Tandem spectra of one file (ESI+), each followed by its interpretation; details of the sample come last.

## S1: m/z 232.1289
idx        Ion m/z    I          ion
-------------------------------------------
1          55.0550    46         C4H7+
2          56.0503    475        C3H6N+
3          56.9656    174
4          67.0549    98         C5H7+
5          81.0341    65         C5H5O+
6          82.0657    135        C5H8N+
7          84.0449    131        C4H6NO+
8          84.0813    999        C5H10N+
9          85.0846    48
10         98.0604    110        C5H8NO+
11         100.0760   279        C5H10NO+
12         110.0602   91         C6H8NO+
13         112.0218   43
14         118.9206   53
15         127.0013   45
16         127.0866   540        C6H11N2O+
17         128.0706   225        C6H10NO2+
18         136.9310   92
19         154.9417   83
20         172.9532   57
What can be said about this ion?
Likely formula C9H17N3O4 ([M+H]+, ion C9H18N3O4+). Likely class: Carboxylic acids and derivatives. Estimated probability 0.83. RT = 67 s.
Possible structures for C9H17N3O4 [M+H]+ (probability): N-acetylhomocitrulline, CC(=O)NC(CCCCNC(N)=O)C(=O)O (0.48); other (0.52)

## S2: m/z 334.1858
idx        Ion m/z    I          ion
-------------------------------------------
1          56.9656    79
2          57.0343    48         C3H5O+
3          60.0815    121        C3H10N+
4          67.0549    207        C5H7+
5          79.0548    45         C6H7+
6          81.0704    93         C6H9+
7          84.0815    56         C5H10N+
8          85.0289    999        C4H5O2+
9          85.0652    63         C5H9O+
10         109.0650   148        C7H9O+
11         113.0599   98         C6H9O2+
12         132.0520   41
13         137.0595   261        C8H9O2+
14         144.1015   46         C7H14NO2+
What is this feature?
A weak lead: CAR 8:1;O3, C15H27NO7, [M+H]+. Estimated probability 0.85. RT = 70 s

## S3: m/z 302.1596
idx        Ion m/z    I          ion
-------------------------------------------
1          56.9656    46
2          57.0343    72         C3H5O+
3          60.0816    112        C3H10N+
4          67.0549    71         C5H7+
5          71.0498    393        C4H7O+
6          84.0814    43         C5H10N+
7          85.0289    999        C4H5O2+
8          113.0599   212        C6H9O2+
9          142.0174   45
What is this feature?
Likely formula C14H23NO6 ([M+H]+, ion C14H24NO6+). Likely class: Fatty Acyls. Estimated probability 0.81. RT = 71 s

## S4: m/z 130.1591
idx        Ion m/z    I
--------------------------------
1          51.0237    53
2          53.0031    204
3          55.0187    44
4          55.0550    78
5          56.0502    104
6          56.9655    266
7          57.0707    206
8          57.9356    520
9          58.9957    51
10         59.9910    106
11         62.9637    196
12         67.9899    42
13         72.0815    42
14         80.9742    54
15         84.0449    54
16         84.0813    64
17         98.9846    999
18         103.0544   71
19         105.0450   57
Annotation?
The ion is C8H20N+. A better scan would help confirm this. Much of the strong signal is not assigned to this ion. RT = 121 s

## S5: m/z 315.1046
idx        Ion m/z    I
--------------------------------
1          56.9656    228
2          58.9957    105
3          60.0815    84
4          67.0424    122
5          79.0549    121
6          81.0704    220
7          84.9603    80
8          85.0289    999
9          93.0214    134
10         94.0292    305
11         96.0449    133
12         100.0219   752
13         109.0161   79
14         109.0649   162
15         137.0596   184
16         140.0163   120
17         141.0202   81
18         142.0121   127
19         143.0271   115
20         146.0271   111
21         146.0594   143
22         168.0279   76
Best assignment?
The ion is C12H20NaO8+. A better scan would help confirm this. Much of the strong signal is not assigned to this ion. RT = 129 s

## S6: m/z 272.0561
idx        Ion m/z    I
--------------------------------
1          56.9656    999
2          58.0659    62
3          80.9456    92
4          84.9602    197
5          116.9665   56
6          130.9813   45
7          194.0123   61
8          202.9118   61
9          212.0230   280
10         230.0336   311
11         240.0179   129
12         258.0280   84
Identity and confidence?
Likely inorganic or metal-containing ion. A better scan would help confirm this. Estimated probability 0.78. RT = 145 s

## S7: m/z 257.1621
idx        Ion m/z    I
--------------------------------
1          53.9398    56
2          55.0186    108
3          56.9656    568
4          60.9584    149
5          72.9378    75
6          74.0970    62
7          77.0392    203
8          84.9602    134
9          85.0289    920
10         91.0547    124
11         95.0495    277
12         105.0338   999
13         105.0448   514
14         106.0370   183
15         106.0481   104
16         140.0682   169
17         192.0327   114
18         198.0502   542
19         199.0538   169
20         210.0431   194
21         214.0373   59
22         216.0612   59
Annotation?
The ion is C14H22N2NaO+. Another ion of the same compound would help confirm this. Much of the strong signal is not assigned to this ion. RT = 164 s

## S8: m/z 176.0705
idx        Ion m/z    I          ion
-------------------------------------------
1          51.0238    88         C4H3+
2          56.9656    556
3          57.9356    115
4          58.9434    54
5          65.9398    204
6          66.9390    90
7          67.9250    42
8          77.0391    159        C6H5+
9          82.9425    46
10         84.9602    401
11         86.0065    58
12         88.0221    82
13         89.0390    69         C7H5+
14         95.0496    174        C6H7O+
15         102.9706   40
16         103.0546   305        C8H7+
17         105.0450   268
18         116.9723   56
19         118.9631   81
20         130.0651   999        C9H8N+
21         131.0686   88
Best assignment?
Likely formula C10H9NO2 ([M+H]+, ion C10H10NO2+). Estimated probability 0.90. RT = 227 s.
Possible structures for C10H9NO2 [M+H]+ (probability): Indole-3-acetic acid, O=C(O)Cc1c[nH]c2ccccc12 (0.22); other (0.78)

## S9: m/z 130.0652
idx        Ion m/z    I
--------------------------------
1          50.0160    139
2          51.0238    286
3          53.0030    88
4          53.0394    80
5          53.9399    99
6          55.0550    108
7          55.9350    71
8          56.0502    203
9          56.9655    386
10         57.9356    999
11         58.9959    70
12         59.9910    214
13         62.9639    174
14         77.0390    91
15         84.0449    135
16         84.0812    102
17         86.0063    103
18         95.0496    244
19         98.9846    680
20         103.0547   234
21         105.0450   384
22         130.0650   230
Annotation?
Tentative composition C9H8N+. A better scan would help confirm this. Much of the strong signal is not assigned to this ion. RT = 238 s

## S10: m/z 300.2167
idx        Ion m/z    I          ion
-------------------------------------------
1          56.9656    106
2          57.0343    45         C3H5O+
3          60.0815    56         C3H10N+
4          69.0706    148        C5H9+
5          84.9602    82
6          85.0289    999        C4H5O2+
Annotation?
Tentative composition C16H30NO4+. Estimated probability 0.80. RT = 501 s

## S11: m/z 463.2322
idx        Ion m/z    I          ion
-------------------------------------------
1          71.0134    124        C3H3O2+
2          73.0290    194        C3H5O2+
3          79.0548    182        C6H7+
4          81.0704    207        C6H9+
5          83.0496    149        C5H7O+
6          85.0288    391        C4H5O2+
7          91.0545    307        C7H7+
8          93.0702    139        C7H9+
9          95.0858    122        C7H11+
10         97.0651    999        C6H9O+
11         105.0701   232        C8H9+
12         109.0650   785        C7H9O+
13         113.0234   202        C5H5O3+
14         117.0701   156        C9H9+
15         119.0854   126        C9H11+
16         123.0805   216        C8H11O+
17         131.0854   145        C10H11+
18         145.1009   202        C11H13+
19         173.1324   149        C13H17+
20         251.1791   172        C19H23+
21         269.1891   316        C19H25O+
22         287.1999   129        C19H27O2+
Best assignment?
Likely formula C25H34O8 ([M+H]+, ion C25H35O8+). Likely class: Steroids and steroid derivatives. Estimated probability 0.81. RT = 713 s

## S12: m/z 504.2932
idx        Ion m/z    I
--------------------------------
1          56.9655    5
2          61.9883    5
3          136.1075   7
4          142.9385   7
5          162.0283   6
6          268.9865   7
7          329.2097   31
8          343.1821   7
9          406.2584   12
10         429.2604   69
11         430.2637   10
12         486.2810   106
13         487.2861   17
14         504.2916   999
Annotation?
The ion is C26H43NNaO7+. RT = 775 s

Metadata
Sample: run type: pooled QC; method: reversed-phase C18 LC, Q Exactive, data-dependent MS/MS
Dataset: MetaboLights MTBLS946 - GNPS Urinary metabolomics reveals kynurenine pathway perturbation in newborns with transposition of great arteries after surgical repair.
